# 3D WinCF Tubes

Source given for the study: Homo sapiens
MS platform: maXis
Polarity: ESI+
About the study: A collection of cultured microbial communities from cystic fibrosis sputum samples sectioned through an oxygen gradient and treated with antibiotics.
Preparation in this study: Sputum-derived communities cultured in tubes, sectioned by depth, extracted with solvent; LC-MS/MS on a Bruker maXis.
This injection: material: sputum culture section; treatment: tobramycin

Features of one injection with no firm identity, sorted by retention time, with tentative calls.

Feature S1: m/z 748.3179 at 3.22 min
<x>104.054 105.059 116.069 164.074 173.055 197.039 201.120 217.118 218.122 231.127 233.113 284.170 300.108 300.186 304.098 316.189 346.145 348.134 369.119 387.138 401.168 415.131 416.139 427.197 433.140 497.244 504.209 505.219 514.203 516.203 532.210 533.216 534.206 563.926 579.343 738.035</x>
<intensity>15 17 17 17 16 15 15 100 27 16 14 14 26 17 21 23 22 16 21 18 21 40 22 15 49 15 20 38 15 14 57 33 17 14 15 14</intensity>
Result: By mass alone: 116.069 C5H10NO2+. No formula scored well. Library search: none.

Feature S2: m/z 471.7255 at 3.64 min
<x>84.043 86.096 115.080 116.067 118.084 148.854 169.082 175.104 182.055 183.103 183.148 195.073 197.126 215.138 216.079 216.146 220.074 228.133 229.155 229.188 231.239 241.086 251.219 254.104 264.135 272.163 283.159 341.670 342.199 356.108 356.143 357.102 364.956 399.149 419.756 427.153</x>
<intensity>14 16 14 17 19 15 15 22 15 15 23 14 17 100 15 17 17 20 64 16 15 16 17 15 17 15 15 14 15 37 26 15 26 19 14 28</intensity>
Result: By mass alone: 118.084 C5H12NO2+, 86.096 C5H12N+. Possible markers: 86.096 (leucine or isoleucine immonium). No formula scored well. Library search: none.

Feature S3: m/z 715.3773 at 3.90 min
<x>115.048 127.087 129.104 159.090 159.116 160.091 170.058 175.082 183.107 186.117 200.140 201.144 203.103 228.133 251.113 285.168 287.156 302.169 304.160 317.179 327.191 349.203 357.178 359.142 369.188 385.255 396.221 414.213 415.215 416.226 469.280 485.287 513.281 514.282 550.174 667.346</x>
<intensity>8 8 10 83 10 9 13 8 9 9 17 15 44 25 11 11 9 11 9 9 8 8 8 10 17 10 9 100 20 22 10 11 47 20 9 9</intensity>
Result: By mass alone: 127.087 C6H11N2O+, 115.048 C4H7N2O2+. No formula scored well. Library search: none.

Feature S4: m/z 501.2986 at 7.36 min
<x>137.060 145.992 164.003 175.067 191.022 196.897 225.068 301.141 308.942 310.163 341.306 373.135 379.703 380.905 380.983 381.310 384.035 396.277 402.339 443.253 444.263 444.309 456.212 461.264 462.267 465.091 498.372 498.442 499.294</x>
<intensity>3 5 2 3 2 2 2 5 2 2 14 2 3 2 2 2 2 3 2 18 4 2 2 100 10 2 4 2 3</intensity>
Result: Tentative formulas, best first: C26H46O7P+ (64% of fragment height). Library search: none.

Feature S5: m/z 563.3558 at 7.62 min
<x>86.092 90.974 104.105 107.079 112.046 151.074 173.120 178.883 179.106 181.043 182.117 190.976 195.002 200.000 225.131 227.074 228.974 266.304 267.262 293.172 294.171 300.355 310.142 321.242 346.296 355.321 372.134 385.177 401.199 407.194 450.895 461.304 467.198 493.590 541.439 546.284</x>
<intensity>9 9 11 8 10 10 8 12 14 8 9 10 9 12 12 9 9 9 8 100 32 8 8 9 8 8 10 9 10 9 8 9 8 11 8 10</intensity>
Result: Best ion formula, uncertain: C30H52NaO8+.
Peaks:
355.321 C22H43O3+
321.242 C20H33O3+
227.074 C7H15O8+
225.131 C9H21O6+
179.106 C11H15O2+

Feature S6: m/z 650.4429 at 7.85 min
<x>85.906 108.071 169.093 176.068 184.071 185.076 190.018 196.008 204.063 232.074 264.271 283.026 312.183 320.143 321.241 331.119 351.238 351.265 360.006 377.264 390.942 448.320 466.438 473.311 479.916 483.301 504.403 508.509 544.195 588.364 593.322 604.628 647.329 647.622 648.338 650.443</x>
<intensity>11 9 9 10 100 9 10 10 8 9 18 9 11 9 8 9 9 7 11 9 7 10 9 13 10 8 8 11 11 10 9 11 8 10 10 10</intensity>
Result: A weak lead: PC 25:1;O, C33H64NO9P, [M+H]+. A better scan would help confirm this.
Peaks:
650.443 precursor
588.364 C30H55NO8P+ (loss of C3H10O)
504.403 C31H54NO4+ (loss of C2H11O5P)
448.320 C23H47NO5P+
321.241 C20H33O3+
204.063 C4H15NO6P+

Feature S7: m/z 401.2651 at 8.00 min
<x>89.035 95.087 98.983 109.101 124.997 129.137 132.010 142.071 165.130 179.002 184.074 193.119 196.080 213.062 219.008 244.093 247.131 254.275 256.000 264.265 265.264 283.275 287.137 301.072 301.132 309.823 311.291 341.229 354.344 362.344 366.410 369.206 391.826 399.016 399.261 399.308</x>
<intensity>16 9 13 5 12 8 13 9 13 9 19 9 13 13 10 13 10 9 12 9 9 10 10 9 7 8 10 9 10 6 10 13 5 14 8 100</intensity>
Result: By mass alone: 129.137 C7H17N2+, 109.101 C8H13+, 95.087 C7H11+. No formula scored well. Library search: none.

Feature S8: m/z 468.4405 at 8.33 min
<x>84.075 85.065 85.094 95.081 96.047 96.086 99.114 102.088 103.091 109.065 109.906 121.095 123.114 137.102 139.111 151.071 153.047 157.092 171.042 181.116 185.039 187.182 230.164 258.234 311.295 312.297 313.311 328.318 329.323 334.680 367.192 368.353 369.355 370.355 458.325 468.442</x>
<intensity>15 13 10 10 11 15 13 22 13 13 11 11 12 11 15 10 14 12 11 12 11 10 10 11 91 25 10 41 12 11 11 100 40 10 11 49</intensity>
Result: Best ion formula, uncertain: C29H58NO3+. Much of the strong signal is not assigned to this ion.

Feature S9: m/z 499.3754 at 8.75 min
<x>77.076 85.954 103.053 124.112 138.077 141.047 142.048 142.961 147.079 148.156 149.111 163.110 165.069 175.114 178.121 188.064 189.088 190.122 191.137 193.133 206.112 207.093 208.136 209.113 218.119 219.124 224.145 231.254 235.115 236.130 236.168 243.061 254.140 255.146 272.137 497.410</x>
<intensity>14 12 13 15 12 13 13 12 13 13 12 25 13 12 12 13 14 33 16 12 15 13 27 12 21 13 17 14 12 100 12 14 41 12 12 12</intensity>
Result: By mass alone: 148.156 C5H18N5+, 124.112 C8H14N+. No formula scored well. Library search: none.

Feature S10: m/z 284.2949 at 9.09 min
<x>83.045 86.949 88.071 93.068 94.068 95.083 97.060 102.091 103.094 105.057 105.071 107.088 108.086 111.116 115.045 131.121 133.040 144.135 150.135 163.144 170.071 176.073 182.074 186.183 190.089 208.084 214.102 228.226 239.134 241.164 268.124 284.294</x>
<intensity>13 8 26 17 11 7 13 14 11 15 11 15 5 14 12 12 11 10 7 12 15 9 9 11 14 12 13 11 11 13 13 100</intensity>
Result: Best ion formula, uncertain: C18H38NO+. Much of the strong signal is not assigned to this ion.

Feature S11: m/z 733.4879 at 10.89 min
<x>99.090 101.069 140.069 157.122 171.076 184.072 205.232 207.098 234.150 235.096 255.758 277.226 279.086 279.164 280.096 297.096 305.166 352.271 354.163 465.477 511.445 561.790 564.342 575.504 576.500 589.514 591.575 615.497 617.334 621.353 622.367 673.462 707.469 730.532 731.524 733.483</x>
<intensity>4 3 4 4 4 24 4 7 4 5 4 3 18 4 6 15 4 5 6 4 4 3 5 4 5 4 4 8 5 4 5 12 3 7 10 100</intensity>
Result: Neutral losses: C2H4O2 to 673.462. By mass alone: 99.090 C5H11N2+. No formula scored well. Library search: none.

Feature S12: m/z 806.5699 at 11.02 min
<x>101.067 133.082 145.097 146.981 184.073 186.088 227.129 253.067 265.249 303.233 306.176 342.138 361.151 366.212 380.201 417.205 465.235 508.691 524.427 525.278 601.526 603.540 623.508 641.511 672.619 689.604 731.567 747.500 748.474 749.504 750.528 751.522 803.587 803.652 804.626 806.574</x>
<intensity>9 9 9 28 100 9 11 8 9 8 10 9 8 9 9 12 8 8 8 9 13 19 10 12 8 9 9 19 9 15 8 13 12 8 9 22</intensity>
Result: C46H81NO8P+; most likely C46H80NO8P as [M+H]+. No structure assigned. Likely class: Glycerophospholipids.
Peaks:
806.574 precursor
751.522 C43H76O8P+ (loss of C3H5N)
749.504 C43H74O8P+ (loss of C3H7N)
689.604 C44H81O5+ (loss of C2NO3P)
524.427 C31H58NO5+
380.201 C27H26NO+
303.233 C20H31O2+
265.249 C18H33O+
186.088 C5H17NO4P+

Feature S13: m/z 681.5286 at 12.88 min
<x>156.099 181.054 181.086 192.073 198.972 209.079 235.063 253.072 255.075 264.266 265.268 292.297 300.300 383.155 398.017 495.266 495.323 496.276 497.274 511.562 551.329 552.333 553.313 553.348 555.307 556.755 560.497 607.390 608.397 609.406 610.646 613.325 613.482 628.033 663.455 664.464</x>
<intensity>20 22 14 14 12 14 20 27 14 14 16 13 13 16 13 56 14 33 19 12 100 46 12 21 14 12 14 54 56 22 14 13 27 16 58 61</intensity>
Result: Best ion formula, uncertain: C40H73O8+. Another ion of the same compound would help confirm this. Much of the strong signal is not assigned to this ion.
